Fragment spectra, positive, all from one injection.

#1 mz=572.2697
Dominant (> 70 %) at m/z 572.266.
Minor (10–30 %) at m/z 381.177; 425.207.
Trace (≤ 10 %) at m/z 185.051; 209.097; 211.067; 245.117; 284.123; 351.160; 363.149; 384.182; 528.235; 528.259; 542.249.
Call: No formula scored well. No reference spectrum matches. tR 11.9 min.

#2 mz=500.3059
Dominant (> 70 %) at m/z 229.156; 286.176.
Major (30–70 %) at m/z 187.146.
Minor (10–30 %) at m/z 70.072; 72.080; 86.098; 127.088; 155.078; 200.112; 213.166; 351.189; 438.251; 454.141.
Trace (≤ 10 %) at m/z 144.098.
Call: Fragments with one fitting formula: 127.088 C6H11N2O+, 72.080 C4H10N+. No formula scored well. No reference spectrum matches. tR 12.0 min.

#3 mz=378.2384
Dominant (> 70 %) at m/z 120.082 [C8H10N+].
Major (30–70 %) at m/z 86.098; 233.160; 261.161 [C15H21N2O2+]; 265.154 [C14H21N2O3+].
Minor (10–30 %) at m/z 233.176 [C12H25O4+].
Trace (≤ 10 %) at m/z 70.070; 84.086; 93.077; 103.055 [C8H7+]; 193.131; 261.182 [C12H25N2O4+]; 279.129; 286.152.
Call: [M+H]+ of C20H31N3O4; a weak lead is Ile-Phe-Val, CCC(C)C(N)C(=O)NC(Cc1ccccc1)C(=O)NC(C(=O)O)C(C)C or something close to it. tR 11.9 min.
Ranked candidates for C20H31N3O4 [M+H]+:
  Ile-Phe-Val, CCC(C)C(N)C(=O)NC(Cc1ccccc1)C(=O)NC(C(=O)O)C(C)C 54%
  not listed 46%

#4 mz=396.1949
Dominant (> 70 %) at m/z 155.115; 203.122 [C9H19N2OS+].
Major (30–70 %) at m/z 110.100; 350.162; 378.113; 378.145.
Minor (10–30 %) at m/z 136.068; 208.094; 231.115 [C13H15N2O2+]; 237.090 [C8H17N2O4S+]; 239.126 [C11H17N3O3+•]; 294.094 [C15H18O4S+•]; 314.142 [C15H24NO4S+ loss of C4H6N2]; 332.144 [C17H22N3O2S+ loss of C2H8O2].
Call: Tentative composition C19H30N3O4S+. tR 11.8 min.
Ranked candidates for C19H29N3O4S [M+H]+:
  Met-Val-Phe, CSCCC(N)C(=O)NC(C(=O)NC(Cc1ccccc1)C(=O)O)C(C)C 18%
  Val-Met-Phe, CSCCC(NC(=O)C(N)C(C)C)C(=O)NC(Cc1ccccc1)C(=O)O 15%
  CCCC(N)C(=O)NC(CCSC)C(=O)NC(Cc1ccccc1)C(=O)O (in silico) 3%
  not listed 64%

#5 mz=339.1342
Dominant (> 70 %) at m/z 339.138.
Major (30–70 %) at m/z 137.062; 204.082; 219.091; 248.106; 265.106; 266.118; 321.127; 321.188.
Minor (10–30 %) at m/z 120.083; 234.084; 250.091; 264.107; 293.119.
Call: C19H19N2O4+; most likely C19H18N2O4 as [M+H]+. No structure assigned. tR 11.8 min.

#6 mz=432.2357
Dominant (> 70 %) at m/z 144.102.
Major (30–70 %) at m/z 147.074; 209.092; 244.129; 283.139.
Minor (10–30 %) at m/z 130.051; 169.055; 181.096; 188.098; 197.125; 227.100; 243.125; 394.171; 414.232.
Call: No formula scored well. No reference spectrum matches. tR 12.0 min.

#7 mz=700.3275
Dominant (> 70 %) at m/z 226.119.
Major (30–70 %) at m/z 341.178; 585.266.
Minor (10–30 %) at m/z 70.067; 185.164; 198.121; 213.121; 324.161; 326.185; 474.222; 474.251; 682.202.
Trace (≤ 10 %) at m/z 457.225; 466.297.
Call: No formula scored well. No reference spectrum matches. tR 11.9 min.

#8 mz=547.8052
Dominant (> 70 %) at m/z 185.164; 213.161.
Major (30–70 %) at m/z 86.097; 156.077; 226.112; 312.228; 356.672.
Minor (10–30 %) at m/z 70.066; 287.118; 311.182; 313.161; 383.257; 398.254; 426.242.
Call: Fragments with one fitting formula: 86.097 C5H12N+, 70.066 C4H8N+. Commonly read as 86.097 (leucine or isoleucine immonium), 70.066 (proline immonium), though other structures fit. No formula scored well. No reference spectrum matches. tR 12.0 min.

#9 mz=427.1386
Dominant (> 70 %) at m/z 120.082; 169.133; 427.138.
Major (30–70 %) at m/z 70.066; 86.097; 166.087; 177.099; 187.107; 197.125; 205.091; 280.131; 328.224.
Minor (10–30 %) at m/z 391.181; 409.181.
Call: Fragments with one fitting formula: 120.082 C8H10N+, 86.097 C5H12N+, 70.066 C4H8N+. Commonly read as 120.082 (phenylalanine immonium), 86.097 (leucine or isoleucine immonium), 70.066 (proline immonium), though other structures fit. No formula scored well. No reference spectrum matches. tR 11.8 min.

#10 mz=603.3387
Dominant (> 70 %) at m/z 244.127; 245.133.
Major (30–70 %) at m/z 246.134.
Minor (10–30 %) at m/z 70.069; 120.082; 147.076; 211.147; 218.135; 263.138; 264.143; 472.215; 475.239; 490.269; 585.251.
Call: Fragments with one fitting formula: 147.076 C5H11N2O3+, 120.082 C8H10N+. Commonly read as 120.082 (phenylalanine immonium), though other structures fit. No formula scored well. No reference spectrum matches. tR 12.2 min.

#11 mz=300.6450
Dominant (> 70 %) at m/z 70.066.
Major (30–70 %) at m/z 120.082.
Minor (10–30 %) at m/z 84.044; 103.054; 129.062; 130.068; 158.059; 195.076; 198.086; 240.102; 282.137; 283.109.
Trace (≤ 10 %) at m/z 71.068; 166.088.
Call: Fragments with one fitting formula: 84.044 C4H6NO+, 70.066 C4H8N+. Commonly read as 84.044 (glutamate or glutamine fragment), 70.066 (proline immonium), though other structures fit. No formula scored well. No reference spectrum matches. tR 12.0 min.

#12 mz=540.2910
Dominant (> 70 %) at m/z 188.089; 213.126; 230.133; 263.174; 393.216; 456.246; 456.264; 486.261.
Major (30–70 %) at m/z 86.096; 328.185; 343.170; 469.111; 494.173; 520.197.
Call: Losses from the precursor: 3 H2O to 486.261. Fragments with one fitting formula: 86.096 C5H12N+. Commonly read as 86.096 (leucine or isoleucine immonium), though other structures fit. No formula scored well. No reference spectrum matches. tR 12.1 min.

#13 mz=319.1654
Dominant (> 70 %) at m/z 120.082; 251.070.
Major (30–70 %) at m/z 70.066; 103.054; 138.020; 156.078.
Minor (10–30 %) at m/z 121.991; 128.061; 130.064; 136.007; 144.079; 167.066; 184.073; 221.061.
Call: Fragments with one fitting formula: 120.082 C8H10N+, 103.054 C8H7+, 70.066 C4H8N+. Commonly read as 120.082 (phenylalanine immonium), 70.066 (proline immonium), though other structures fit. No formula scored well. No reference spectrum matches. tR 12.0 min.

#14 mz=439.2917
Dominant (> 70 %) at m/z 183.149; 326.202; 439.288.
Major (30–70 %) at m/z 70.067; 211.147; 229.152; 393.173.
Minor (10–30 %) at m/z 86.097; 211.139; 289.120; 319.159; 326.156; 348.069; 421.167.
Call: Fragments with one fitting formula: 86.097 C5H12N+. No formula scored well. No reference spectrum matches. tR 11.9 min.

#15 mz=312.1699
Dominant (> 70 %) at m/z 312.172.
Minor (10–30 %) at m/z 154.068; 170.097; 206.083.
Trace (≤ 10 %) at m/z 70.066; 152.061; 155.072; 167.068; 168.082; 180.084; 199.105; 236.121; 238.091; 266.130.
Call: Tentative composition C18H22N3O2+. tR 12.3 min.

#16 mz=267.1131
Dominant (> 70 %) at m/z 267.113 [precursor].
Minor (10–30 %) at m/z 144.081 [C10H10N+]; 150.055 [C8H8NO2+]; 167.072; 180.081 [C13H10N+ loss of C3H5NO2]; 193.080; 204.080 [C15H10N+ loss of CH5NO2]; 206.083; 207.090; 221.107 [C15H13N2+ loss of CH2O2]; 235.087 [C15H11N2O+ loss of CH4O].
Trace (≤ 10 %) at m/z 124.040 [C6H6NO2+]; 143.071; 208.098.
Call: C16H15N2O2+; most likely C16H14N2O2 as [M+H]+. No structure assigned. tR 12.2 min.

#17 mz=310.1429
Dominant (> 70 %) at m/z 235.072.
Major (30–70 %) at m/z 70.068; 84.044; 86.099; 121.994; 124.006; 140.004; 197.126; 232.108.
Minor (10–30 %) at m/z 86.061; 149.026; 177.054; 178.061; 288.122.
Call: Fragments with one fitting formula: 86.061 C4H8NO+, 84.044 C4H6NO+. Commonly read as 84.044 (glutamate or glutamine fragment), though other structures fit. No formula scored well. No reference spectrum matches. tR 12.2 min.

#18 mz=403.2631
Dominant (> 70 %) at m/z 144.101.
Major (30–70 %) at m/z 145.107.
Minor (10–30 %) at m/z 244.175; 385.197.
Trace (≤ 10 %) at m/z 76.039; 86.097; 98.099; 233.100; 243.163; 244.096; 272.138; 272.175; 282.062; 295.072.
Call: Fragments with one fitting formula: 86.097 C5H12N+, 76.039 C2H6NO2+. No formula scored well. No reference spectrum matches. tR 12.1 min.

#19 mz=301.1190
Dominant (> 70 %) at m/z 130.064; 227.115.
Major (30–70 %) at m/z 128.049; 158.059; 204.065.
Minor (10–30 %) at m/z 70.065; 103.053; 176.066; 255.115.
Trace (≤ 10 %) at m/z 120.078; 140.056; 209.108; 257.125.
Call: Losses from the precursor: CH2O2 to 255.115. Ranked ion formulas (unconfirmed): C16H17N2O4+ (score 0.87, explains 72%). Top candidate: [M+H]+ of C16H16N2O4. Under C16H17N2O4+: peaks explained: 255.115 C15H15N2O2+, 209.108 C14H13N2+, 204.065 C11H10NO3+, 128.049 C9H6N+, 70.065 C4H8N+. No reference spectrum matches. tR 12.1 min.

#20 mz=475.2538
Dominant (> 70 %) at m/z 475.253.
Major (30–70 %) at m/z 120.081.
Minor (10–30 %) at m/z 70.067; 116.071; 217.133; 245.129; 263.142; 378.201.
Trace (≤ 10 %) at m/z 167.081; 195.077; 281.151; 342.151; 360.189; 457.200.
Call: Fragments with one fitting formula: 120.081 C8H10N+, 116.071 C5H10NO2+. Commonly read as 120.081 (phenylalanine immonium), though other structures fit. No formula scored well. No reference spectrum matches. tR 11.9 min.

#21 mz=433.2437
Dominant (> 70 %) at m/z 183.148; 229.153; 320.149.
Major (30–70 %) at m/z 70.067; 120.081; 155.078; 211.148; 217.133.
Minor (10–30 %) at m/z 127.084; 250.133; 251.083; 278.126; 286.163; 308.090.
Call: Fragments with one fitting formula: 120.081 C8H10N+. Commonly read as 120.081 (phenylalanine immonium), though other structures fit. No formula scored well. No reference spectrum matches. tR 12.1 min.

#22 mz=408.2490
Dominant (> 70 %) at m/z 136.072 [C3H10N3O3+].
Major (30–70 %) at m/z 86.097 [C5H12N+]; 120.080; 215.130 [C11H19O4+]; 231.113 [C13H15N2O2+]; 243.128 [C15H17NO2+•]; 249.115; 249.157; 277.107 [C15H17O5+]; 277.146 [C16H21O4+].
Minor (10–30 %) at m/z 84.045 [C4H6NO+]; 166.084; 390.132; 390.205.
Call: C21H34N3O5+; most likely C21H33N3O5 as [M+H]+. No structure assigned. tR 12.0 min.
Ranked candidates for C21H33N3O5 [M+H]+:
  Tyr-Leu-Leu, CC(C)CC(NC(=O)C(CC(C)C)NC(=O)C(N)Cc1ccc(O)cc1)C(=O)O 16%
  Neurotensin 11-13, CCC(C)C(NC(=O)C(N)Cc1ccc(O)cc1)C(=O)NC(CC(C)C)C(=O)O 7%
  Leu-Tyr-Leu, CC(C)CC(N)C(=O)NC(Cc1ccc(O)cc1)C(=O)NC(CC(C)C)C(=O)O 7%
  Ile-Tyr-Ile, CCC(C)C(N)C(=O)NC(Cc1ccc(O)cc1)C(=O)NC(C(=O)O)C(C)CC 6%
  Ile-Tyr-Leu, CCC(C)C(N)C(=O)NC(Cc1ccc(O)cc1)C(=O)NC(CC(C)C)C(=O)O 6%
  not listed 58%

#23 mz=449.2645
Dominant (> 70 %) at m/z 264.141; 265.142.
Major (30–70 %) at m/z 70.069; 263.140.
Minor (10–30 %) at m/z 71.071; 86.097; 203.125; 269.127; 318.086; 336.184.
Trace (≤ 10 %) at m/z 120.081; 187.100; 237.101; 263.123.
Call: Fragments with one fitting formula: 120.081 C8H10N+, 86.097 C5H12N+. No formula scored well. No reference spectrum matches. tR 12.0 min.

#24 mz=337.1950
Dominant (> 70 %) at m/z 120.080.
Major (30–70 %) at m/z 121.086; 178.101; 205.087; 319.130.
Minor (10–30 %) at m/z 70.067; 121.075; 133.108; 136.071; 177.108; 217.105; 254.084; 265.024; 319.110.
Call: Fragments with one fitting formula: 121.086 C5H13O3+. No formula scored well. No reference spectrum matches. tR 12.2 min.

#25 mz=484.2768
Dominant (> 70 %) at m/z 86.096 [C5H12N+]; 240.097 [C10H14N3O4+]; 353.187 [C21H25N2O3+].
Major (30–70 %) at m/z 195.072 [C4H11N4O5+]; 245.189; 319.121.
Minor (10–30 %) at m/z 84.049; 129.070 [C10H9+]; 171.111; 215.133; 215.145 [C15H19O+]; 308.162 [C15H22N3O4+]; 325.185; 466.254.
Call: C22H38N5O7+; most likely C22H37N5O7 as [M+H]+. No structure assigned. tR 12.0 min.

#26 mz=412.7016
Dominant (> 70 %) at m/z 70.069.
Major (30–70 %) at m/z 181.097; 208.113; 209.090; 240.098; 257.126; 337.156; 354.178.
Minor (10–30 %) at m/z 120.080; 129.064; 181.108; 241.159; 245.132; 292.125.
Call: No formula scored well. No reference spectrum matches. tR 12.1 min.

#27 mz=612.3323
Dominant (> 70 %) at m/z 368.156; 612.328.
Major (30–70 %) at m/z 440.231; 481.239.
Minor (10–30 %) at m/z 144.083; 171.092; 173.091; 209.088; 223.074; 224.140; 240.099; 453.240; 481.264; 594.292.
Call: No formula scored well. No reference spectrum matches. tR 11.9 min.

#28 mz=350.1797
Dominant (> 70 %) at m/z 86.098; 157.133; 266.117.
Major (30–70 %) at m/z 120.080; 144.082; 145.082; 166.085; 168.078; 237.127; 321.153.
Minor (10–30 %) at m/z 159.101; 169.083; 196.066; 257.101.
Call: Fragments with one fitting formula: 144.082 C10H10N+. No formula scored well. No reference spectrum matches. tR 11.8 min.

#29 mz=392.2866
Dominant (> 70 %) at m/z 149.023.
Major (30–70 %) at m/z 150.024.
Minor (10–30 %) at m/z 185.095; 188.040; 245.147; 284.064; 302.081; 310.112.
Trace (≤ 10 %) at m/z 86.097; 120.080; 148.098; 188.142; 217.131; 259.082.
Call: Fragments with one fitting formula: 148.098 C6H14NO3+, 86.097 C5H12N+. No formula scored well. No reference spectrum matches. tR 12.2 min.

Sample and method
Source given for the study: vinegar
Instrument: Agilent 5977B,  TripleTOF5600
Material: commercial vinegar
Dataset: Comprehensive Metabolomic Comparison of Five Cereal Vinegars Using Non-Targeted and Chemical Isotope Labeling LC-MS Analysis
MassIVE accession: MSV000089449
